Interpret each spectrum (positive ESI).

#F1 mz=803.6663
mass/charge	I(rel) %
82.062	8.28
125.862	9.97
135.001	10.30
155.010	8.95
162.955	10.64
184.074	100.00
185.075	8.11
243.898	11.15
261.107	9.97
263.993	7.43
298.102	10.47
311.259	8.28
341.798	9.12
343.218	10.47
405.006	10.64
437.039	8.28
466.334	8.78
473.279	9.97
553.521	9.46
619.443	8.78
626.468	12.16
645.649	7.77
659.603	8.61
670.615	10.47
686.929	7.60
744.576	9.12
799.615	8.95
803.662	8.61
Tentatively the lipid SM 40:0;O4 (C45H93N2O8P, [M+H-H2O]+). RT = 8.0 min.
Fragment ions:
162.955 C2N2O5P+
184.074 C5H15NO4P+
619.443 C32H64N2O7P+
670.615 C44H80NO3+
803.662 C45H92N2O7P+ (precursor)

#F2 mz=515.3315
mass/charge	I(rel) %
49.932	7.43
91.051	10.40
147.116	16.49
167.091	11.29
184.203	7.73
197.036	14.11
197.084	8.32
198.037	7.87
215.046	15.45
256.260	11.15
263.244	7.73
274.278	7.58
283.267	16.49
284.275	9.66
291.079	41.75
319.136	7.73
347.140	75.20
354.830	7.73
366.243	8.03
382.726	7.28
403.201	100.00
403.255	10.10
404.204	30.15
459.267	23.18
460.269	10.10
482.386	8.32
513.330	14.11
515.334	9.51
Likely formula C31H47O4P ([M+H]+, ion C31H48O4P+). RT = 9.5 min.
Fragment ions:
147.116 C11H15+
197.036 C9H10O3P+
215.046 C9H12O4P+
291.079 C15H16O4P+
347.140 C19H24O4P+
403.201 C23H32O4P+
459.267 C27H40O4P+
Possible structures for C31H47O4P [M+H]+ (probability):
CC(=O)CP(=O)(Oc1ccc(C(C)(C)C)cc1C(C)(C)C)Oc1ccc(C(C)(C)C)cc1C(C)(C)C (in silico), p=6%
CC(C)(C)c1cc2c(c(C(C)(C)C)c1)OP(=O)(O)Oc1c(cc(C(C)(C)C)cc1C(C)(C)C)CCC2, p=6%
none of these, p=88%

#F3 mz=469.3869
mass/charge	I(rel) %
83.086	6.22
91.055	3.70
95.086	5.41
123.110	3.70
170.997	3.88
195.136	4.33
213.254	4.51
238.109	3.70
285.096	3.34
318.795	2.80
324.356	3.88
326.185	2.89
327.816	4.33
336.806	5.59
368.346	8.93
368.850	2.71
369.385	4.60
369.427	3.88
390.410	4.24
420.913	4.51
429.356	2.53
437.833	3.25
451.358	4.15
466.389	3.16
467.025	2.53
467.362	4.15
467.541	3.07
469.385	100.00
Small ions: 95.086 C7H11+, 91.055 C7H7+, 83.086 C6H11+. Possible markers: 91.055 (benzyl or tropylium). Formula: undetermined. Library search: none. RT = 10.1 min

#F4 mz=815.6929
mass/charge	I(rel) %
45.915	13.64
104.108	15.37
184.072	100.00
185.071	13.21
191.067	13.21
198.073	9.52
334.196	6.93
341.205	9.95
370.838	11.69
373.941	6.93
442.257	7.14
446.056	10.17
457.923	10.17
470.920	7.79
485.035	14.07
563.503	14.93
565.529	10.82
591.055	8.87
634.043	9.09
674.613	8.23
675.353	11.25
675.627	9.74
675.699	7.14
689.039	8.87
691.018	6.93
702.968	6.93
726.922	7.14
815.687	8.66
Tentatively the lipid SM 42:1;O2 (C47H95N2O6P, [M+H]+). A better scan would help confirm this. RT = 7.1 min.
Fragment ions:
104.108 C5H14NO+
184.072 C5H15NO4P+
565.529 C35H69N2O3+
675.699 C46H91O2+

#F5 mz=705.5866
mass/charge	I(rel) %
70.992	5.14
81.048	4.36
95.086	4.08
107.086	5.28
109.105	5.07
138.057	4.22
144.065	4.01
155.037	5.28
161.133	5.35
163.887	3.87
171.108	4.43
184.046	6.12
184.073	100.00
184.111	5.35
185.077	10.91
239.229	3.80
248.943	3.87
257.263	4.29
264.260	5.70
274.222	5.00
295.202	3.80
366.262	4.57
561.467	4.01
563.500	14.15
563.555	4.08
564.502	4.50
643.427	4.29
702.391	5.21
Likely the lipid SM 34:0;O2 (C39H81N2O6P, [M+H]+). RT = 9.0 min.
Fragment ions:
95.086 C7H11+
107.086 C8H11+
144.065 C6H10NO3+
161.133 C12H17+
184.073 C5H15NO4P+
184.111 C13H14N+
561.467 C32H66O5P+

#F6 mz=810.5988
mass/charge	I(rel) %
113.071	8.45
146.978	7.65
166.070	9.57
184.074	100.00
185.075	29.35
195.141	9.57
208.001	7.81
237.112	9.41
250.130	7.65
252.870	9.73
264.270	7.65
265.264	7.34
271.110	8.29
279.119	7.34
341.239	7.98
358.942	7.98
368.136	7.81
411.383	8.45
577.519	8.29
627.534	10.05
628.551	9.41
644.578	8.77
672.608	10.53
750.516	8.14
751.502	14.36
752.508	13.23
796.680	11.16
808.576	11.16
Likely the lipid PC 38:4 (C46H84NO8P, [M+H]+). RT = 9.5 min.
Fragment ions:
166.070 C5H12NO5+
184.074 C5H15NO4P+
208.001 C5H7NO6P+
237.112 C13H17O4+
264.270 C18H34N+
279.119 C22H15+
411.383 C26H51O3+
577.519 C37H69O4+
627.534 C41H71O4+

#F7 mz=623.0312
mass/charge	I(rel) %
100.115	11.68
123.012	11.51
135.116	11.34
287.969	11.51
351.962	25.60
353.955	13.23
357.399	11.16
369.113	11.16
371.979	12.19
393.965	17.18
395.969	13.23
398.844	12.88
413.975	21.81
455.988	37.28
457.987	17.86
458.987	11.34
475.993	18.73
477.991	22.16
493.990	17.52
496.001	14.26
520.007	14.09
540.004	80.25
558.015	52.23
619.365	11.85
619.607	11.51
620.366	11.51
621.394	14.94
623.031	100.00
Losses from the precursor: C5H7NO3 to 493.990. Formula: undetermined. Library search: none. RT = 11.1 min

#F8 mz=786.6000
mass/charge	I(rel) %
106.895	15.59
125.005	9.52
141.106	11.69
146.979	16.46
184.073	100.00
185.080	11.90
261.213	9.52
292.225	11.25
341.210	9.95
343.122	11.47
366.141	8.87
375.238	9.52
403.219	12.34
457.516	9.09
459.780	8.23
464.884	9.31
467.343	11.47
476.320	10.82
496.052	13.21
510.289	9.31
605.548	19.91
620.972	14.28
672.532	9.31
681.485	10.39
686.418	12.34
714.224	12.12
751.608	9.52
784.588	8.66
Best ion formula, uncertain: C44H85NO8P+. Class: Glycerophospholipids. RT = 7.5 min.
Fragment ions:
184.073 C5H15NO4P+
185.080 C9H13O4+
605.548 C39H73O4+
672.532 C38H75NO6P+

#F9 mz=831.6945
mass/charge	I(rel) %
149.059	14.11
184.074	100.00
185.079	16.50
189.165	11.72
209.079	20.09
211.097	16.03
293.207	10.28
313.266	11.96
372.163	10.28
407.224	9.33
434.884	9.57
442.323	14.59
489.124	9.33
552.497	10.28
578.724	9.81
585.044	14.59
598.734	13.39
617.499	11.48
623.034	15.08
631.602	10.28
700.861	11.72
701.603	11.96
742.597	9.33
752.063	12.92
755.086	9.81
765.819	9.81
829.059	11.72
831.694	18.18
Tentatively the lipid SM 42:0;O4 (C47H97N2O8P, [M+H-H2O]+). RT = 7.0 min.
Fragment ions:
149.059 C9H9O2+
184.074 C5H15NO4P+
189.165 C14H21+
211.097 C11H15O4+
552.497 C34H66NO4+
617.499 C34H70N2O5P+
831.694 C47H96N2O7P+ (precursor)

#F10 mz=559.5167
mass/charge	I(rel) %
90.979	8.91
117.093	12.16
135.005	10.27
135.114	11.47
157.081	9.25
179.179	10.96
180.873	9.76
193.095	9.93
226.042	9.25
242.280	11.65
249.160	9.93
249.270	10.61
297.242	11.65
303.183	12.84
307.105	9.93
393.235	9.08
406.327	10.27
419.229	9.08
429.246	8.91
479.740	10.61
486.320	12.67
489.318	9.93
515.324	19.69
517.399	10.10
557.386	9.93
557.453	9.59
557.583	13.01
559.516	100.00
Best ion formula, uncertain: C34H68N2NaO2+. This ion alone may not settle the call. RT = 10.4 min

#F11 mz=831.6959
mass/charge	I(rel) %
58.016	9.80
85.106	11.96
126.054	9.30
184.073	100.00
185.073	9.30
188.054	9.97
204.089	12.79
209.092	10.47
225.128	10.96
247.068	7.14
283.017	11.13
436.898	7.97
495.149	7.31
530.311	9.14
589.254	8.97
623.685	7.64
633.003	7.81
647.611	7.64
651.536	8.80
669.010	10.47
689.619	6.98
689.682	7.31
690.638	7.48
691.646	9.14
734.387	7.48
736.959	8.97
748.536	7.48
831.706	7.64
Tentatively the lipid SM 42:0;O4 (C47H97N2O8P, [M+H-H2O]+). RT = 7.2 min.
Fragment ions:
126.054 C6H8NO2+
184.073 C5H15NO4P+
209.092 C10H13N2O3+
225.128 C16H17O+
623.685 C41H87N2O+
651.536 C36H76O7P+
689.619 C41H86O5P+
690.638 C44H84NO4+

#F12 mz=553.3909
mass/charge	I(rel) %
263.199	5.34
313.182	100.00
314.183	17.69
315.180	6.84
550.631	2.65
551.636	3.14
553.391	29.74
Likely formula C30H58O5S ([M+Na]+, ion C30H58NaO5S+). RT = 10.9 min.
Possible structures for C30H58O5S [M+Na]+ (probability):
Didodecyl 3,3'-sulphinylbispropionate, CCCCCCCCCCCCOC(=O)CC[S+]([O-])CCC(=O)OCCCCCCCCCCCC, p=37%
none of these, p=63%

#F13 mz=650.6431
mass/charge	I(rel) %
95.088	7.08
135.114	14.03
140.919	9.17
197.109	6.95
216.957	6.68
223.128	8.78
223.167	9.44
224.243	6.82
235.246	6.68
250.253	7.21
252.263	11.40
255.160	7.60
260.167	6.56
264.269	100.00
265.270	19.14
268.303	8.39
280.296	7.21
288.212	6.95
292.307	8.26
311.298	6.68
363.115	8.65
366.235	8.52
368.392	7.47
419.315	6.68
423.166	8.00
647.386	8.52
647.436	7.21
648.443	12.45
Likely formula C42H83NO3 ([M+H]+, ion C42H84NO3+). Class: Sphingolipids. RT = 10.1 min.
Fragment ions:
250.253 C17H32N+
264.269 C18H34N+
368.392 C24H50NO+

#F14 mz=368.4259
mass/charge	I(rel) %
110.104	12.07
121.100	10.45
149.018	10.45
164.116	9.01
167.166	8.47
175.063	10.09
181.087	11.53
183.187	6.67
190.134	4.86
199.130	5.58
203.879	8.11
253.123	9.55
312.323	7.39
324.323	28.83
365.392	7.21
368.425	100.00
Best ion formula, uncertain: C25H54N+. A better scan would help confirm this. RT = 11.4 min

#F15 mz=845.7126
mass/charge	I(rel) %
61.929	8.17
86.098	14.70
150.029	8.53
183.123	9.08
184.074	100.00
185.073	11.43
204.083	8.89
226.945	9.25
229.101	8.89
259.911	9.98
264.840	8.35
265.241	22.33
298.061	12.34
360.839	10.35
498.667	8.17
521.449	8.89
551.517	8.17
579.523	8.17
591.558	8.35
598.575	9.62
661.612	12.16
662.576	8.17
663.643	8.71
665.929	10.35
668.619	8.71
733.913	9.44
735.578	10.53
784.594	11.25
Likely the lipid PC O-40:2 (C48H94NO7P, [M+NH4]+). RT = 13.3 min.
Fragment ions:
86.098 C5H12N+
184.074 C5H15NO4P+
551.517 C34H67N2O3+
598.575 C37H76NO4+

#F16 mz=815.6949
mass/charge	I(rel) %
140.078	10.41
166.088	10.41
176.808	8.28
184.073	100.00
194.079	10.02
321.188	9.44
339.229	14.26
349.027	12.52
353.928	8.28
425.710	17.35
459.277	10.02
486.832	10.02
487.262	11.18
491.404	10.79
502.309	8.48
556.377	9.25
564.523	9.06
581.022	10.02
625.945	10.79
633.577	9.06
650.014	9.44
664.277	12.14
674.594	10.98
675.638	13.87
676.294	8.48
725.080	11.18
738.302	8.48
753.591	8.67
Tentatively the lipid SM 42:1;O2 (C47H95N2O6P, [M+H]+). A better scan would help confirm this. RT = 6.9 min.
Fragment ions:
184.073 C5H15NO4P+

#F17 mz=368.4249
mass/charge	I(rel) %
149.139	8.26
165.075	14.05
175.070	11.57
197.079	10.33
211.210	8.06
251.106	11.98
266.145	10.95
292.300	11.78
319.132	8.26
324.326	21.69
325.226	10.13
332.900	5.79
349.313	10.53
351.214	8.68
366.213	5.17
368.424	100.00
Best ion formula, uncertain: C25H54N+. A better scan would help confirm this. Some main peaks are unassigned, so the spectrum may be mixed. RT = 12.5 min

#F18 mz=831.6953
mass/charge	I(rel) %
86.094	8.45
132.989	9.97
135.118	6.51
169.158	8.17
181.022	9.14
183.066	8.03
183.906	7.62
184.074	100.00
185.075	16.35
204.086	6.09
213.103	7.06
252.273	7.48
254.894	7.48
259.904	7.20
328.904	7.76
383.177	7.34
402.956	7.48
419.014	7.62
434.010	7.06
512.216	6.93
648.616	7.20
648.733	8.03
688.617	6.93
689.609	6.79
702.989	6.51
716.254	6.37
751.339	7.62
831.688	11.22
Best ion formula, uncertain: C47H96N2O7P+. RT = 7.2 min.
Fragment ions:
169.158 C11H21O+
183.066 C9H11O4+
184.074 C5H15NO4P+
648.733 C45H94N+
831.688 C47H96N2O7P+ (precursor)

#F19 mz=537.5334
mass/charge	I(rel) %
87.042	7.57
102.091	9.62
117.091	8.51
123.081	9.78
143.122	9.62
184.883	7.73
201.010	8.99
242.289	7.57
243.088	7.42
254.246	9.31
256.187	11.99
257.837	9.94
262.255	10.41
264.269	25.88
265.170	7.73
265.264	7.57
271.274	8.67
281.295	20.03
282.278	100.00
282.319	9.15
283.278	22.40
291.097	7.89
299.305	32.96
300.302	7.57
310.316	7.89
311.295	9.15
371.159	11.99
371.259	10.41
Best ion formula, uncertain: C34H69N2O2+. A better scan would help confirm this. RT = 11.1 min.
Fragment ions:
102.091 C5H12NO+
117.091 C6H13O2+
123.081 C8H11O+
254.246 C16H32NO+
262.255 C18H32N+
264.269 C18H34N+
265.264 C17H33N2+
271.274 C16H35N2O+
281.295 C18H37N2+
282.278 C18H36NO+
299.305 C18H39N2O+
311.295 C20H39O2+
Possible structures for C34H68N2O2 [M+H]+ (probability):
N-[2-(hexadecanoylamino)ethyl]hexadecanamide, CCCCCCCCCCCCCCCC(=O)NCCNC(=O)CCCCCCCCCCCCCCC, p=15%
none of these, p=85%

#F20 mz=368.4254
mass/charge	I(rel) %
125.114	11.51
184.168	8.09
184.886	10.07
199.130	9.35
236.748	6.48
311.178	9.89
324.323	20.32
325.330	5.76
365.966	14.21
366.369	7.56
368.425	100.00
Best ion formula, uncertain: C25H54N+. RT = 13.0 min

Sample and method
Species named by the depositors: Homo sapiens
Instrument: maXis
Preparation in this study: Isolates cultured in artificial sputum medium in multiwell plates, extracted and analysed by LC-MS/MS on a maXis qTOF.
Material: culture
Medium: artificial sputum medium
Study: CF Strains ASM Media
MassIVE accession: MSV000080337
